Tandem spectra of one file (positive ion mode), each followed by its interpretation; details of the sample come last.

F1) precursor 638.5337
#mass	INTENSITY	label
69.0698	4	C5H9+
81.0697	5	C6H9+
86.0599	32	C4H8NO+
95.0853	8	C7H11+
109.1010	5	C8H13+
169.0493	5	C8H9O4+
183.0649	7	C9H11O4+
193.0492	4	C10H9O4+
259.2414	4	C19H31+
264.2681	5	C18H34N+
276.2679	5	C19H34N+
294.2785	100	C19H36NO+
295.2817	10
301.0700	10
303.0857	5
312.2890	23	C19H38NO2+
561.1372	9
589.1335	5
Result: Ion formula probably C38H72NO6+. Estimated probability 0.76. tR 366 s.

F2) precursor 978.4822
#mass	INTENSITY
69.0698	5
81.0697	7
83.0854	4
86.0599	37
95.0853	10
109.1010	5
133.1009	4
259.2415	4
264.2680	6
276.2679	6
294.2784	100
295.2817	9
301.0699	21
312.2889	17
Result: Small ions: 109.1010 C8H13+, 95.0853 C7H11+, 86.0599 C4H8NO+, 81.0697 C6H9+. tR 366 s.

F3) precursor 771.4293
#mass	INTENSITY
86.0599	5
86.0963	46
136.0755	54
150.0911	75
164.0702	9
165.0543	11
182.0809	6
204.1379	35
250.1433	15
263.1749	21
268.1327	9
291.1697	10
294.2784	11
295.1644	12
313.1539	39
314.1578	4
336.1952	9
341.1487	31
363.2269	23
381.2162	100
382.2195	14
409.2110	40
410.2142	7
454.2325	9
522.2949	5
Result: Small ions: 150.0911 C9H12NO+, 136.0755 C8H10NO+, 86.0963 C5H12N+. Often a marker: 136.0755 (tyrosine immonium), 86.0963 (leucine or isoleucine immonium); isomers are possible. tR 367 s.

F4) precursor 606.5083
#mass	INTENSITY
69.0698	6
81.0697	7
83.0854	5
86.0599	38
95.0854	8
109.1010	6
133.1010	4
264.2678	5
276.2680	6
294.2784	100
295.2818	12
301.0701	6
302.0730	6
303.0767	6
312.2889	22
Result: Candidate ion formulas, none certain: C37H68NO5+ (83% of fragment height). Under C37H68NO5+: peaks explained: 312.2889 C19H38NO2+, 294.2784 C19H36NO+, 276.2680 C19H34N+, 264.2678 C18H34N+, 133.1010 C10H13+, 109.1010 C8H13+, 95.0854 C7H11+, 83.0854 C6H11+, 81.0697 C6H9+, 69.0698 C5H9+. tR 368 s.

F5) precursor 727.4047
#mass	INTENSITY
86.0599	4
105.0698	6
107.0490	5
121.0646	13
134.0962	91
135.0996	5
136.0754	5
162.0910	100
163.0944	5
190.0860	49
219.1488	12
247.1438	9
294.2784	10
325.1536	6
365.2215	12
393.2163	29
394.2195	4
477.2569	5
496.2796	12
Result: Small ions: 134.0962 C9H12N+, 121.0646 C8H9O+, 107.0490 C7H7O+, 105.0698 C8H9+. tR 368 s.

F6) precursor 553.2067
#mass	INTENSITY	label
83.0490	19	C5H7O+
139.0388	100	C7H7O3+
145.1010	5	C11H13+
205.1220	6	C13H17O2+
233.1168	14	C14H17O3+
Result: Ion formula probably C30H33O10+. A better scan would help confirm this. Estimated probability 0.87. tR 370 s.

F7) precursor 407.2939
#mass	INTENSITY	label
69.0699	14	C5H9+
71.0491	5	C4H7O+
71.0855	17	C5H11+
81.0699	8	C6H9+
83.0854	11	C6H11+
93.0698	9	C7H9+
95.0854	9	C7H11+
107.0854	12	C8H11+
109.1010	5	C8H13+
111.1167	10	C8H15+
121.1011	7	C9H13+
123.1167	7	C9H15+
154.0496	8
163.1479	5	C12H19+
165.1271	14	C11H17O+
171.0803	5	C12H11O+
173.0958	10	C12H13O+
183.1167	5	C14H15+
195.1161	6	C15H15+
201.1272	5	C14H17O+
209.1319	6	C16H17+ loss of C12H22O2
210.1129	7
211.1118	10	C15H15O+ loss of C13H24O
213.1274	6	C15H17O+ loss of C13H22O
221.1321	6	C17H17+ loss of C11H22O2
225.1270	6	C16H17O+ loss of C12H22O
239.1426	8	C17H19O+ loss of C11H20O
249.1635	8	C19H21+ loss of C9H18O2
265.1585	10	C19H21O+ loss of C9H18O
267.1738	17	C19H23O+ loss of C9H16O
283.1689	13	C19H23O2+ loss of C9H16
293.1896	9	C21H25O+ loss of C7H14O
319.2045	8	C23H27O+ loss of C5H12O
389.2834	32	C28H37O+ loss of H2O
390.2881	7
407.2935	100	C28H39O2+ precursor
Result: Ion formula probably C28H39O2+. A better scan would help confirm this. Estimated probability 0.82. tR 370 s.

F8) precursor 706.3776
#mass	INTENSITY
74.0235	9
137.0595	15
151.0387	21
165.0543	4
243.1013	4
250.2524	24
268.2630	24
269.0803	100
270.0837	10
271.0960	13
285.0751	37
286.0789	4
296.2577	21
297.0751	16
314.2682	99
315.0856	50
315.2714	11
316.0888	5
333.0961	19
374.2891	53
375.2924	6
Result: Candidate ion formulas, none certain: C37H56NO12+ (93% of fragment height). Under C37H56NO12+: fragment formulas: 374.2891 C20H40NO5+, 333.0961 C17H17O7+, 315.0856 C17H15O6+, 314.2682 C18H36NO3+, 297.0751 C17H13O5+, 296.2577 C18H34NO2+, 285.0751 C16H13O5+, 271.0960 C16H15O4+, 269.0803 C16H13O4+, 268.2630 C17H34NO+, 250.2524 C17H32N+, 243.1013 C15H15O3+, 165.0543 C9H9O3+, 151.0387 C8H7O3+, 137.0595 C8H9O2+. tR 373 s.

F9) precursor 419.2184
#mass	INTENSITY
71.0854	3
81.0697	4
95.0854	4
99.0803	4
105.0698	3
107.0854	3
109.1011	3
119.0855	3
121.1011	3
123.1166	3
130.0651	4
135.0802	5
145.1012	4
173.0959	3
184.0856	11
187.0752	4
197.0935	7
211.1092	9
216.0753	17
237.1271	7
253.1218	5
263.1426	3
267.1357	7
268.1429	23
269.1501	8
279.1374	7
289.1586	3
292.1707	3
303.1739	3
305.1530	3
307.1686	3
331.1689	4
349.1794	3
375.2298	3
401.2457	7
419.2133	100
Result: Losses from the precursor: CO2 to 375.2298. Small ions: 145.1012 C11H13+, 135.0802 C9H11O+, 130.0651 C9H8N+, 123.1166 C9H15+, 121.1011 C9H13+, 119.0855 C9H11+, 109.1011 C8H13+, 107.0854 C8H11+, 105.0698 C8H9+, 99.0803 C6H11O+, 95.0854 C7H11+, 81.0697 C6H9+, 71.0854 C5H11+. Often a marker: 130.0651 (indole methylene); isomers are possible. Candidate ion formulas, none certain: C25H32NaO4+ (91% of fragment height). tR 374 s.

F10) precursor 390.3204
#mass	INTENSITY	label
57.0701	13	C4H9+
69.0699	8	C5H9+
71.0854	18	C5H11+
72.0443	37	C3H6NO+
74.0599	9	C3H8NO+
81.0697	5	C6H9+
83.0854	6	C6H11+
86.0599	4	C4H8NO+
90.0548	18	C3H8NO2+
95.0854	6	C7H11+
102.0549	15	C4H8NO2+
107.0854	6	C8H11+
132.0653	97	C5H10NO3+
145.0968	5
149.0231	100
167.0337	14
265.1579	4
282.2788	7	C18H36NO+ loss of C3H8O4
294.2782	4	C19H36NO+ loss of C2H8O4
324.2892	8	C20H38NO2+ loss of CH6O3
336.2883	6	C21H38NO2+ loss of 3 H2O
354.2997	9	C21H40NO3+ loss of 2 H2O
372.3103	17	C21H42NO4+ loss of H2O
390.3220	75	C21H44NO5+ precursor
Result: Likely formula C21H43NO5 ([M+H]+, ion C21H44NO5+). Estimated probability 0.93. tR 375 s.

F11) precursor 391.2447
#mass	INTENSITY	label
57.0701	9	C4H9+
71.0855	13	C5H11+
72.0443	14
74.0599	4
90.0548	6
102.0548	6
132.0653	31
145.0968	4
149.0231	83	C8H5O3+
150.0265	4
167.0336	11	C8H7O4+
372.3105	5
391.2449	100	C21H36NaO5+ precursor
Result: Ion formula probably C21H36NaO5+. A better scan would help confirm this. Estimated probability 0.81. tR 375 s.

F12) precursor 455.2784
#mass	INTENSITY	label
57.0701	22	C4H9+
60.0446	14
67.0543	12	C5H7+
69.0699	31	C5H9+
71.0491	16	C4H7O+
71.0855	37	C5H11+
81.0698	33	C6H9+
83.0854	27	C6H11+
85.0647	15	C5H9O+
85.1011	11	C6H13+
93.0698	14	C7H9+
95.0854	35	C7H11+
97.1010	10	C7H13+
107.0854	25	C8H11+
109.1010	22	C8H13+
111.0803	13	C7H11O+
119.0852	12	C9H11+
121.1010	17	C9H13+
123.1166	22	C9H15+
133.1009	11	C10H13+
135.1167	13	C10H15+
161.1322	11	C12H17+
173.0958	17	C12H13O+
175.1232	17
176.1265	11
179.1428	12	C12H19O+
189.0909	15	C12H13O2+
229.1217	11	C15H17O2+
266.1104	21
303.2294	11
313.2731	100
314.2766	31
387.2674	12
437.0856	13
437.2617	20
455.2824	29	C28H39O5+ precursor
Result: Ion formula probably C28H39O5+. Estimated probability 0.78. tR 376 s.

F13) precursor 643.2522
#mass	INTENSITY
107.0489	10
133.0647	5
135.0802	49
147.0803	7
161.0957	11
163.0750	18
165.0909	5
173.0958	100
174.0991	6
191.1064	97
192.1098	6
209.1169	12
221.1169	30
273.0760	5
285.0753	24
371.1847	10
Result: Candidate ion formulas, none certain: C37H39O10+ (94% of fragment height). The first would be C37H38O10 as [M+H]+. Under C37H39O10+: fragments: 371.1847 C22H27O5+, 285.0753 C16H13O5+, 273.0760 C15H13O5+, 221.1169 C13H17O3+, 209.1169 C12H17O3+, 191.1064 C12H15O2+, 173.0958 C12H13O+, 165.0909 C10H13O2+, 163.0750 C10H11O2+, 161.0957 C11H13O+, 147.0803 C10H11O+, 135.0802 C9H11O+, 133.0647 C9H9O+, 107.0489 C7H7O+. tR 377 s.

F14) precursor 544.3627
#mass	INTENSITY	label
69.0699	12	C5H9+
74.0236	13	C2H4NO2+
88.0392	26	C3H6NO2+
116.0341	19	C4H6NO3+
134.0446	100	C4H8NO4+
Result: Ion formula probably C32H50NO6+. A better scan would help confirm this. Estimated probability 0.73. tR 377 s.

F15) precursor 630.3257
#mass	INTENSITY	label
81.0684	5
95.0839	6
121.0993	6
135.1166	4	C10H15+
165.0180	11	C8H5O4+
233.2258	4	C17H29+
250.2522	5	C17H32N+
257.0802	5	C15H13O4+
273.0752	13	C15H13O5+
274.0464	6
278.2471	5	C18H32NO+
287.0786	13	C15H13NO5+•
289.0701	100	C15H13O6+
290.0735	8
301.0704	7	C16H13O6+
324.2525	30	C19H34NO3+
612.3149	13	C34H46NO9+ loss of H2O
Result: Ion formula probably C34H48NO10+. Estimated probability 0.57. tR 378 s.

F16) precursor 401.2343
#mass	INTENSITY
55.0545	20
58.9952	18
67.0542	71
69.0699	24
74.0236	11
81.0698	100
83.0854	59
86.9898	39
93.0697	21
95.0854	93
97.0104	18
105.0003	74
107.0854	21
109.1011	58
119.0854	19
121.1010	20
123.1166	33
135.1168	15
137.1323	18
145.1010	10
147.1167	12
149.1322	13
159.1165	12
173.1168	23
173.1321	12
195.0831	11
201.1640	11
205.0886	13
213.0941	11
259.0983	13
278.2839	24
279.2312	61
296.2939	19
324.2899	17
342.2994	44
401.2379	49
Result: Small ions: 173.1321 C13H17+, 173.1168 C9H17O3+, 159.1165 C12H15+, 149.1322 C11H17+, 147.1167 C11H15+, 145.1010 C11H13+, 137.1323 C10H17+, 135.1168 C10H15+, 123.1166 C9H15+, 121.1010 C9H13+, 119.0854 C9H11+, 109.1011 C8H13+, 107.0854 C8H11+, 95.0854 C7H11+, 93.0697 C7H9+, 83.0854 C6H11+, 81.0698 C6H9+, 74.0236 C2H4NO2+, 69.0699 C5H9+, 67.0542 C5H7+, 55.0545 C4H7+. tR 378 s.

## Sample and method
Organism or sample type: Alternaria
Instrument: Q Exactive
Sample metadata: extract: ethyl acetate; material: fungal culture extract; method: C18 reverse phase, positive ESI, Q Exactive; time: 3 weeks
Dataset: Chemical and Genetic Fungal Diversity
Accession: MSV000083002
